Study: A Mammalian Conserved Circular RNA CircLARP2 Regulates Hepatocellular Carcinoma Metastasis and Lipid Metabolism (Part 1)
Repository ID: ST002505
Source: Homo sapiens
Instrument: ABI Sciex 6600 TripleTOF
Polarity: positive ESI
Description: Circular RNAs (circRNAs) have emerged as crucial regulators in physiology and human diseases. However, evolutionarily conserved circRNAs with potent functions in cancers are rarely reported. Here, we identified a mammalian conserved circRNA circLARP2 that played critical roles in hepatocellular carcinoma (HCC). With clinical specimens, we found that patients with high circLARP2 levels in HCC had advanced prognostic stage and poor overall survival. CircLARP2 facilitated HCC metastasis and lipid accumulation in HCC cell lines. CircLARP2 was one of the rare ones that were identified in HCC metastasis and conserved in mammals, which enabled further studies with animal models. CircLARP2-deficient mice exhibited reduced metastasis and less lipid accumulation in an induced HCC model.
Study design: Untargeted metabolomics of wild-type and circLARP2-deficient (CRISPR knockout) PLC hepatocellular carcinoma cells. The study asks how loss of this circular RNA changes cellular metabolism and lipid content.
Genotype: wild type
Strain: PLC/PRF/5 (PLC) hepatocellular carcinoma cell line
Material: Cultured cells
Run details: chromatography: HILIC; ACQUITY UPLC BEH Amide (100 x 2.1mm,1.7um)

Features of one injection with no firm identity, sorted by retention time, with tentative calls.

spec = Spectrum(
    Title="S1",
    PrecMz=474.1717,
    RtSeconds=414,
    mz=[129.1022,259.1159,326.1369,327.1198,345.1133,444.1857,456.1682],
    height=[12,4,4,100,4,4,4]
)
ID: No confident formula. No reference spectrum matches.

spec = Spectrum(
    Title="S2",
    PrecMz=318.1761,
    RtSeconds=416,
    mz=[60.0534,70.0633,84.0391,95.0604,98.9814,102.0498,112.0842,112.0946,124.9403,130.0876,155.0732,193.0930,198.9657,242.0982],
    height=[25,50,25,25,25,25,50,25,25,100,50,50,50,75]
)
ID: Low-mass fragments fit 95.0604 C5H7N2+. No confident formula. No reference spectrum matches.

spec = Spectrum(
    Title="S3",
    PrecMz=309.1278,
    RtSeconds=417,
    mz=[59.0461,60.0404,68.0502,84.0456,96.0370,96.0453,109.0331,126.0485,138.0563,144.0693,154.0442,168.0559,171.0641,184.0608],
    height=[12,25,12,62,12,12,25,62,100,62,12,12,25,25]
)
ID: Ion formula probably C11H21N2O8+. A better scan would help confirm this.

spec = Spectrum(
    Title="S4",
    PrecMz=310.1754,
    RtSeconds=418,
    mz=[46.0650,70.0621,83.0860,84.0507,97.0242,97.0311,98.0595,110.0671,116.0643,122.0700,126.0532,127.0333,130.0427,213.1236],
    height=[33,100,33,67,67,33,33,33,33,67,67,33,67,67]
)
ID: Ion formula probably C15H24N3O4+. The call may need more than this one scan. The spectrum may be mixed.

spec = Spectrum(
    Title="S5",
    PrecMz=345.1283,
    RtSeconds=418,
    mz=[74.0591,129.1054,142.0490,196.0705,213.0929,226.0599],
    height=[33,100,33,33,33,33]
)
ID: Ion formula probably C14H21N2O8+. Much of the strong signal is not assigned to this ion.

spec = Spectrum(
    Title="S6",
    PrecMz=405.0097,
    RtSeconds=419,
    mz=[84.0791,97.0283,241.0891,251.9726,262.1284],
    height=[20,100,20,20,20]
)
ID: Tentatively Uridine 5'-diphosphate, O=c1ccn(C2OC(COP(=O)(O)OP(=O)(O)O)C(O)C2O)c(=O)[nH]1 (C9H14N2O12P2, [M+H]+).
Peak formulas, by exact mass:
97.0283 C5H5O2+
Structure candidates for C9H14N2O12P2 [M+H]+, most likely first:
Uridine 5'-diphosphate, O=c1ccn(C2OC(COP(=O)(O)OP(=O)(O)O)C(O)C2O)c(=O)[nH]1: 0.63
O=c1ccn(C2OC(COP(=O)(O)O)C(OP(=O)(O)O)C2O)c(=O)[nH]1: 0.06
not listed: 0.31

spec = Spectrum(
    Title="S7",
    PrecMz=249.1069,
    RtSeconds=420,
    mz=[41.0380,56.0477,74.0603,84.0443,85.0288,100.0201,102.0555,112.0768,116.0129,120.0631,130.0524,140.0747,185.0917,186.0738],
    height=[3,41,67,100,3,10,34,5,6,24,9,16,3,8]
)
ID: [M+H]+ of C9H16N2O6, probably gamma-glutamylthreonine, CC(O)C(NC(=O)CCC(N)C(=O)O)C(=O)O. Class: Carboxylic acids and derivatives.
Peak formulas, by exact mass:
112.0768 C6H10NO+
102.0555 C4H8NO2+ (piece *CCC(N)C(=O)O)
84.0443 C4H6NO+
74.0603 C3H8NO+
Structure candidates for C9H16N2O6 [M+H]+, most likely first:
gamma-glutamylthreonine, CC(O)C(NC(=O)CCC(N)C(=O)O)C(=O)O: 0.76
not listed: 0.24

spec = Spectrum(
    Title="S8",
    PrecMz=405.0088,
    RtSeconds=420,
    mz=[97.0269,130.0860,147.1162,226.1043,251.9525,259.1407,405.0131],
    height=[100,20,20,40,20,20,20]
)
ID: Tentatively Uridine 5'-diphosphate, O=c1ccn(C2OC(COP(=O)(O)OP(=O)(O)O)C(O)C2O)c(=O)[nH]1 (C9H14N2O12P2, [M+H]+).
Peak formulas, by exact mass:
405.0131 C9H15N2O12P2+ (precursor)
251.9525 C5H3NO9P+
130.0860 C6H12NO2+
97.0269 C5H5O2+
Structure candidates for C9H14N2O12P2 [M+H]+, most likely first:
Uridine 5'-diphosphate, O=c1ccn(C2OC(COP(=O)(O)OP(=O)(O)O)C(O)C2O)c(=O)[nH]1: 0.56
not listed: 0.44
